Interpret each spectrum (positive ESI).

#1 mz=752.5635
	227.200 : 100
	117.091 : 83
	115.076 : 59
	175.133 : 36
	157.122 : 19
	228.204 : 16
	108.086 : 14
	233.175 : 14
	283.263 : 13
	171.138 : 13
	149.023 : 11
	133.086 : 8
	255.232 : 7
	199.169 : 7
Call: By mass alone: 117.091 C6H13O2+, 115.076 C6H11O2+. Elutes at 48.8 min.

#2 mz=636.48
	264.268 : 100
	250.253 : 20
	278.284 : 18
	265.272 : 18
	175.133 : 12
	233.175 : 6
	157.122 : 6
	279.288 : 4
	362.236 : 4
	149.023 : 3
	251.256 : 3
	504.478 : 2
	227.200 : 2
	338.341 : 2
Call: Unknown. Elutes at 48.8 min.

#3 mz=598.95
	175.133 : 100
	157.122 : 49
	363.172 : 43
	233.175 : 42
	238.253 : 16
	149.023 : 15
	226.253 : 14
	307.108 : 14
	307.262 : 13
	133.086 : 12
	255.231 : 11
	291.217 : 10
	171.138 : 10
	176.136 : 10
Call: Unassigned. Elutes at 48.8 min.

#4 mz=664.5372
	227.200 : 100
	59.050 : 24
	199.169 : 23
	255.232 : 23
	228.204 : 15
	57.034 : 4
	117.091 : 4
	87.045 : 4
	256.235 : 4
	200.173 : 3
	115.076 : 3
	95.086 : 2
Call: By mass alone: 59.050 C3H7O+. Elutes at 48.9 min.

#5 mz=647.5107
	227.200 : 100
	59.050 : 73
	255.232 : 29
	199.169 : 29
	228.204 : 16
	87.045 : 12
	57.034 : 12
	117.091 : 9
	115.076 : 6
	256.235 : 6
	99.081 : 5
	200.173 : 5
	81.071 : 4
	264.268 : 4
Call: By mass alone: 117.091 C6H13O2+, 115.076 C6H11O2+, 87.045 C4H7O2+, 59.050 C3H7O+, 57.034 C3H5O+. Elutes at 48.9 min.

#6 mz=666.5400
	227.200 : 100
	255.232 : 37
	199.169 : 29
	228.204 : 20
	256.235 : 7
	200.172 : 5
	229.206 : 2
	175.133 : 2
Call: Best ion formula, uncertain: C36H74NO9+. What was isolated is the M+2 isotope of that ion. Elutes at 48.9 min.

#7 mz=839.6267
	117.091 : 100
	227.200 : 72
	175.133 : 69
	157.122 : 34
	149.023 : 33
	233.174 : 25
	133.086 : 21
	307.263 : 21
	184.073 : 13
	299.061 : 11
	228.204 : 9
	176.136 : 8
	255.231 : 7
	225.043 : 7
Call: By mass alone: 117.091 C6H13O2+. Elutes at 48.9 min.

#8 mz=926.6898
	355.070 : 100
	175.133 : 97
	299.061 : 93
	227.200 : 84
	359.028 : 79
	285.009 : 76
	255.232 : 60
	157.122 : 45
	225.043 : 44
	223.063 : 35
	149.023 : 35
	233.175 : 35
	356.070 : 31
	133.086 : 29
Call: Reads as siloxane background ion. Elutes at 48.9 min.

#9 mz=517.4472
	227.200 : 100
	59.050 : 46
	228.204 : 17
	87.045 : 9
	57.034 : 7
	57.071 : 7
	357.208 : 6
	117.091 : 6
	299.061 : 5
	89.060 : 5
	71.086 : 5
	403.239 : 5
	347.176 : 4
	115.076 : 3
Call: By mass alone: 87.045 C4H7O2+, 59.050 C3H7O+, 57.071 C4H9+, 57.034 C3H5O+. Elutes at 49.0 min.

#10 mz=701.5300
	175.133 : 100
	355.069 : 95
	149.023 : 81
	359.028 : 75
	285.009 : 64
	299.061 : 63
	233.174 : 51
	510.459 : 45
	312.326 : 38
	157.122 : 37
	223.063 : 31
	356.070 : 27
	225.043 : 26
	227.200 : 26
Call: Reads as siloxane background ion. Elutes at 49.0 min.

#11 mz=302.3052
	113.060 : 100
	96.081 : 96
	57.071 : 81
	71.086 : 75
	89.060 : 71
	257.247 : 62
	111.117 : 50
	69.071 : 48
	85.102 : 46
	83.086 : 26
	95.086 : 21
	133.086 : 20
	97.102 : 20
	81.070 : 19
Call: By mass alone: 97.102 C7H13+, 96.081 C6H10N+, 95.086 C7H11+, 89.060 C4H9O2+, 85.102 C6H13+, 83.086 C6H11+, 81.070 C6H9+, 71.086 C5H11+, 69.071 C5H9+, 57.071 C4H9+. Possible markers: 89.060 (polyethylene glycol unit). Elutes at 49.1 min.

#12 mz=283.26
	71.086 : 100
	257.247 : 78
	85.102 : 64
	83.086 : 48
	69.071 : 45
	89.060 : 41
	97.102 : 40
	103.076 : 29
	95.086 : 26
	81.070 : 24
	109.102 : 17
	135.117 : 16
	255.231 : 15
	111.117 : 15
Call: By mass alone: 83.086 C6H11+, 81.070 C6H9+, 71.086 C5H11+, 69.071 C5H9+. Elutes at 49.1 min.

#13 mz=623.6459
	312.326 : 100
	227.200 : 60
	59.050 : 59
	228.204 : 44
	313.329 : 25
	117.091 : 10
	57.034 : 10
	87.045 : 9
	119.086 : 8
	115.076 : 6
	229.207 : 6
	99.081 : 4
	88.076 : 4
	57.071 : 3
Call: Possibly a dimer of the ion at 312.326. By mass alone: 119.086 C9H11+, 117.091 C6H13O2+, 115.076 C6H11O2+, 87.045 C4H7O2+, 59.050 C3H7O+, 57.034 C3H5O+. Elutes at 49.2 min.

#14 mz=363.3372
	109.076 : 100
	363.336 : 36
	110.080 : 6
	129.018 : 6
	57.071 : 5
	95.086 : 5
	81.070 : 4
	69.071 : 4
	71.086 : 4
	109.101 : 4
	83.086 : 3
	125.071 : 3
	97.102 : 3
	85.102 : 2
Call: By mass alone: 109.076 C6H9N2+. Elutes at 49.2 min.

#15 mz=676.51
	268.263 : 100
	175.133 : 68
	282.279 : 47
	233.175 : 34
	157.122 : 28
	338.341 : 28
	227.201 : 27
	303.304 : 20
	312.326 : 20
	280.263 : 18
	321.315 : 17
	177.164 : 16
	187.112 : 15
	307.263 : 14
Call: Unknown. Elutes at 49.2 min.

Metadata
Organism: Theonella swinhoei
MS platform: Q Exactive
Preparation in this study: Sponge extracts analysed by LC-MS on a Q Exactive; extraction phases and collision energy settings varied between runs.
Project: Theonella swinhoei (white chemotype)
